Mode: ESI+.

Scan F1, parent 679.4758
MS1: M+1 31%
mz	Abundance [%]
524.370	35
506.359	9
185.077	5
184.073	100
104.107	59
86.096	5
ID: Candidate ion formulas, none certain: C33H68N4O8P+ (score 0.57, explains 100%). The first would be C33H67N4O8P as [M+H]+. If C33H68N4O8P+: peaks explained: 524.370 C26H55NO7P+, 506.359 C26H53NO6P+, 104.107 C5H14NO+, 86.096 C5H12N+. Observed at 456 s. Energy setting: 27.5.

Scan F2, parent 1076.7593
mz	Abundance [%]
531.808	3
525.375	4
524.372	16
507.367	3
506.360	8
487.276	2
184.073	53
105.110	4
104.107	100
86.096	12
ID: Low-mass fragments fit 104.107 C5H14NO+, 86.096 C5H12N+. The spectrum may be mixed. Observed at 452 s. Energy setting: 27.5.

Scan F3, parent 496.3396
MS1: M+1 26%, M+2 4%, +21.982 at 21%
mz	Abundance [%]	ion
496.337	2	precursor
355.320	100	C22H43O3+ loss of C2H8NO4P
324.324	7
184.073	25
155.010	6	C3H8O5P+
133.086	5
104.107	15	C5H14NO+
89.060	6
71.085	4
62.060	17	C2H8NO+
ID: Ion formula C24H51NO7P+; adduct and structure open. Class: Glycerophospholipids. A better scan would help confirm this. Observed at 519 s. Energy setting: 27.5.

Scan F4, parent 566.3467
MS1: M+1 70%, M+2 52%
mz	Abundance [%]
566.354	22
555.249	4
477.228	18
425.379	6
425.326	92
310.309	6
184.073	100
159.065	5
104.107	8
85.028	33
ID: Candidate ion formulas, none certain: C34H48NO6+ (score 0.72, explains 70%). If C34H48NO6+: main product ions: 310.309 C20H40NO+, 159.065 C7H11O4+, 104.107 C5H14NO+, 85.028 C4H5O2+. Observed at 461 s. Energy setting: 27.5.

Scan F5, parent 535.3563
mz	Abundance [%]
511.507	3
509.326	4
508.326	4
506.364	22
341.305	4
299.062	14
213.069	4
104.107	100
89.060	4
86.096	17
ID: Candidate ion formulas, none certain: C30H51N2O4S+ (score 0.09, explains 49%). Low-mass fragments fit 104.107 C5H14NO+, 86.096 C5H12N+. Observed at 453 s. Energy setting: 27.5.

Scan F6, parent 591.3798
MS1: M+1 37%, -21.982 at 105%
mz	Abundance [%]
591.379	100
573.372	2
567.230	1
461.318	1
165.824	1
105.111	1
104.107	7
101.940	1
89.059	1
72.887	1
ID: Low-mass fragments fit 104.107 C5H14NO+, 89.059 C4H9O2+. Observed at 553 s. Energy setting: 27.5.

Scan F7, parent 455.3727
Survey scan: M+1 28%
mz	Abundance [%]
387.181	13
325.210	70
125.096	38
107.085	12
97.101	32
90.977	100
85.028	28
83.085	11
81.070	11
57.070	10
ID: Low-mass fragments fit 125.096 C8H13O+, 107.085 C8H11+, 97.101 C7H13+, 85.028 C4H5O2+, 83.085 C6H11+, 81.070 C6H9+, 57.070 C4H9+. Observed at 531 s. Energy setting: 27.5.

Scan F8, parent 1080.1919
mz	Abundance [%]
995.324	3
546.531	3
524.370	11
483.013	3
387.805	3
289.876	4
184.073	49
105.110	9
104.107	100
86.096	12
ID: Low-mass fragments fit 104.107 C5H14NO+, 86.096 C5H12N+. Observed at 450 s. Energy setting: 27.5.

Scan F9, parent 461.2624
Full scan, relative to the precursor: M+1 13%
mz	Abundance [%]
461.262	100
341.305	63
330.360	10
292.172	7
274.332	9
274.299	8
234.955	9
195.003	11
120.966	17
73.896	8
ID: Tentatively the lipid LPA 18:0 (C21H43O7P, [M+Na]+). Observed at 472 s. Energy setting: 27.5.

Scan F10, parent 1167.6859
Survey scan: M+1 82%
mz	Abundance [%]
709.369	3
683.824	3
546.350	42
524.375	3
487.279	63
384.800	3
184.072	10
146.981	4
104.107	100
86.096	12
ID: Low-mass fragments fit 104.107 C5H14NO+, 86.096 C5H12N+. Observed at 452 s. Energy setting: 27.5.

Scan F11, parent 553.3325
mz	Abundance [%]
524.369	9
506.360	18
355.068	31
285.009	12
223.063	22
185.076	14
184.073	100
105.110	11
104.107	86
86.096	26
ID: Low-mass fragments fit 104.107 C5H14NO+, 86.096 C5H12N+. Observed at 451 s. Energy setting: 27.5.

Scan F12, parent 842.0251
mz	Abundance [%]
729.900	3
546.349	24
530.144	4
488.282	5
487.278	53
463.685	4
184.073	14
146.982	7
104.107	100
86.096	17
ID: Low-mass fragments fit 104.107 C5H14NO+, 86.096 C5H12N+. Observed at 454 s. Energy setting: 27.5.

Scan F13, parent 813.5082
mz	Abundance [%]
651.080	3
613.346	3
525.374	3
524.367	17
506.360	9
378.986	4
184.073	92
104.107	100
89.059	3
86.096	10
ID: Low-mass fragments fit 104.107 C5H14NO+, 86.096 C5H12N+. Observed at 452 s. Energy setting: 27.5.

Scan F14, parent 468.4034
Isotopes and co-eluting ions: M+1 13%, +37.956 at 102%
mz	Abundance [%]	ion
468.404	73	precursor
201.999	2
133.086	14
89.060	18
85.028	100	C4H5O2+
71.086	2
60.081	11	C3H10N+
52.045	2
ID: Tentatively the lipid CAR 21:1 (C28H53NO4, [M+H]+). Observed at 467 s. Energy setting: 27.5.

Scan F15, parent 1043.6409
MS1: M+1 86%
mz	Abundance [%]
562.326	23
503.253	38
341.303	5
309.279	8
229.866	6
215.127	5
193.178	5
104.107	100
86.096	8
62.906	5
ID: Low-mass fragments fit 104.107 C5H14NO+, 86.096 C5H12N+. Observed at 468 s. Energy setting: 27.5.

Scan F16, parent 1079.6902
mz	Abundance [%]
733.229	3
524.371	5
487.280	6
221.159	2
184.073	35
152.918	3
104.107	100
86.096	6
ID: Low-mass fragments fit 104.107 C5H14NO+, 86.096 C5H12N+. Observed at 453 s. Energy setting: 27.5.

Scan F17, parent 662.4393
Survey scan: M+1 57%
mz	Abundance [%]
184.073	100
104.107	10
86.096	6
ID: Low-mass fragments fit 104.107 C5H14NO+, 86.096 C5H12N+. Observed at 460 s. Energy setting: 27.5.

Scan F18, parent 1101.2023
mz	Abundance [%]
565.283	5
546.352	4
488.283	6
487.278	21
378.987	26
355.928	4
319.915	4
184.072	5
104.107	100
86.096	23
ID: Low-mass fragments fit 104.107 C5H14NO+, 86.096 C5H12N+. Observed at 452 s. Energy setting: 27.5.

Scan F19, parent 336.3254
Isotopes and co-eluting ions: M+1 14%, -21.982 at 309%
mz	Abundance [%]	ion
336.326	37	precursor
319.299	100	C22H39O+ loss of NH3
301.289	47	C22H37+ loss of H2O + NH3
109.101	61	C8H13+
97.101	45	C7H13+
95.085	69	C7H11+
89.060	38
83.086	52	C6H11+
81.070	69	C6H9+
69.070	34	C5H9+
ID: Tentatively the lipid FA 22:2 amide (C22H41NO, [M+H]+). Observed at 469 s. Energy setting: 27.5.

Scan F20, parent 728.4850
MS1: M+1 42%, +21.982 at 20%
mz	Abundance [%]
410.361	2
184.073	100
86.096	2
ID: Tentative composition C39H71NO9P+. Observed at 531 s. Energy setting: 27.5.

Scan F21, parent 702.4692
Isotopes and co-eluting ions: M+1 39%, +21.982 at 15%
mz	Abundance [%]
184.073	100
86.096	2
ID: Tentative composition C37H69NO9P+. Observed at 505 s. Energy setting: 27.5.

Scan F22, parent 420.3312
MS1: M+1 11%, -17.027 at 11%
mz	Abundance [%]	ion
171.138	100	C10H19O2+
99.117	2
57.070	10	C4H9+
ID: C22H46NO6+; most likely C22H42O6 as [M+NH4]+. No structure assigned. Observed at 462 s. Energy setting: 27.5.
Structure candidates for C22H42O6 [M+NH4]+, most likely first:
- 30% Triethylene glycol bis(2-ethylhexanoate), CCCCC(CC)C(=O)OCCOCCOCCOC(=O)C(CC)CCCC
- 6% CCCC(CCC)C(=O)OCCOCCOCCOC(=O)C(CCC)CCC (in silico)
- 64% not listed

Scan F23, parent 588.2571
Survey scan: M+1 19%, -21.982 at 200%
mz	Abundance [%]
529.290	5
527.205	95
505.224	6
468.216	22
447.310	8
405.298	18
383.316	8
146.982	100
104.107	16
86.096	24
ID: Low-mass fragments fit 104.107 C5H14NO+, 86.096 C5H12N+. Observed at 474 s. Energy setting: 27.5.

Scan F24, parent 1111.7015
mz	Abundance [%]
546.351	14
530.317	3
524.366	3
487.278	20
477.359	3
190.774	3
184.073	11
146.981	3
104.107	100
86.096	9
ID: Low-mass fragments fit 104.107 C5H14NO+, 86.096 C5H12N+. Observed at 452 s. Energy setting: 27.5.

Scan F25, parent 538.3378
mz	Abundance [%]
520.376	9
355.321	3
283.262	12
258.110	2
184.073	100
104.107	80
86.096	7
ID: Low-mass fragments fit 104.107 C5H14NO+, 86.096 C5H12N+. The spectrum may be mixed. Observed at 493 s. Energy setting: 27.5.

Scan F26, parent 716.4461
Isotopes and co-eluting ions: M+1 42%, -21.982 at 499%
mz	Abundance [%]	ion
716.444	6	precursor
657.374	43	C32H59NaO10P+ loss of C3H9N
534.382	3
533.380	100	C30H54NaO6+ loss of C5H14NO4P
531.581	4
317.985	4
184.073	54
146.981	7	C2H5NaO4P+
89.059	6
86.096	27	C5H12N+
ID: Tentatively the lipid PS 29:0 (C35H68NO10P, [M+Na]+). This ion alone may not settle the call. Observed at 465 s. Energy setting: 27.5.

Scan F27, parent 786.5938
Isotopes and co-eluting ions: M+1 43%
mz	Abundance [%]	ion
740.480	2
311.294	100	C20H39O2+
184.073	17
133.086	12	C6H13O3+
89.060	20	C4H9O2+
ID: [M+NH4]+ of C40H80O13; a weak lead is CCCCCCCCCCCCCCCCCC(=O)OCCOCCOCCOCCOCCOCCOCCOCCOCCOCCOCCO or something close to it. Class: Fatty Acyls. Observed at 540 s. Energy setting: 27.5.
Structure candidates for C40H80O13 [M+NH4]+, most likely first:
- 66% CCCCCCCCCCCCCCCCCC(=O)OCCOCCOCCOCCOCCOCCOCCOCCOCCOCCOCCO
- 34% not listed

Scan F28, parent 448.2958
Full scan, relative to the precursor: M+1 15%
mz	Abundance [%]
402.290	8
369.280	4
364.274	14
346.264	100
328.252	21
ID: Candidate ion formulas, none certain: C27H43ClNO2+ (score 0.12, explains 91%). Observed at 507 s. Energy setting: 27.5.

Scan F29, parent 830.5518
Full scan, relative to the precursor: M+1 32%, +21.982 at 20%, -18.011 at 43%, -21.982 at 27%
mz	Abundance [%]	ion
439.009	2
184.073	100
137.045	3
86.096	5	C5H12N+
ID: Tentative composition C44H81NO11P+. Observed at 482 s. Energy setting: 27.5.

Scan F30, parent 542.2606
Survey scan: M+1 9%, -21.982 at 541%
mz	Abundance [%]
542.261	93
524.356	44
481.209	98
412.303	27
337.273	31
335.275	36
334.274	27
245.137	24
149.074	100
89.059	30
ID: Ion formula C23H47KNNaO7P+; adduct and structure open. This ion alone may not settle the call. Observed at 465 s. Energy setting: 27.5.

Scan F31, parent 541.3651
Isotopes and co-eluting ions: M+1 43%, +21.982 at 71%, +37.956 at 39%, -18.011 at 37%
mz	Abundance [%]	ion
523.355	53	C29H51N2O4S+ loss of H2O
411.303	43	C23H43N2O2S+ loss of C6H10O3
334.273	57	C21H36NO2+
317.248	14	C21H33O2+
261.127	17
149.074	100	C5H13N2OS+
133.086	13
132.048	18	C5H10NOS+
131.064	11	C5H11N2S+
89.060	22
ID: C29H53N2O5S+; most likely C29H52N2O5S as [M+H]+. No structure assigned. Class: Fatty Acyls. Observed at 460 s. Energy setting: 27.5.
Structure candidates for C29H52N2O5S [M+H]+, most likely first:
- 21% CCCCCC=CCC=CCCCCCCCC(=O)SCCNC(=O)CCNC(=O)C(O)C(C)(C)CO (in silico)
- 79% not listed

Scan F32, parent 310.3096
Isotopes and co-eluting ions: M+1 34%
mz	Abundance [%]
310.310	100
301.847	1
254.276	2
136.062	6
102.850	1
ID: Tentative composition C20H40NO+. Observed at 467 s. Energy setting: 27.5.

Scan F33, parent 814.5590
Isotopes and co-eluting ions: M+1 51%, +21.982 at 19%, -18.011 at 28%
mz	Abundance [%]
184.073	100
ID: Tentative composition C44H81NO10P+. Observed at 564 s. Energy setting: 27.5.
Structure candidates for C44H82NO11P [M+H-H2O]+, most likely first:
- 17% p-isopgf2-pc, CCCCCCCCCCCCCCCC(=O)OCC(COP(=O)([O-])OCC[N+](C)(C)C)OC(=O)CCCC=CCC1C(O)CC(O)C1C=CC(O)CCCCC
- 83% not listed

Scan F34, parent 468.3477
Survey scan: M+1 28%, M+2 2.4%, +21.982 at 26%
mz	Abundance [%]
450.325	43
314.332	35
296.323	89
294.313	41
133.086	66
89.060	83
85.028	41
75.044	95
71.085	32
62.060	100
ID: Low-mass fragments fit 133.086 C6H13O3+, 89.060 C4H9O2+, 85.028 C4H5O2+, 75.044 C3H7O2+, 71.085 C5H11+, 62.060 C2H8NO+. Observed at 520 s. Energy setting: 27.5.

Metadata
Instrument: Thermo Q Exactive Orbitrap
Sample: method: positive mode; run type: pooled QC; genotype: CHCHD10 S55L Het; treatment: High Fat Diet; chromatography: Reversed phase; Imtakt Cadenza CD-C18 (150 x 2.1mm, 3um); material: Heart
Title: Effect of high fat diet on heart lipidome in CHCHD10 mutant mice
Repository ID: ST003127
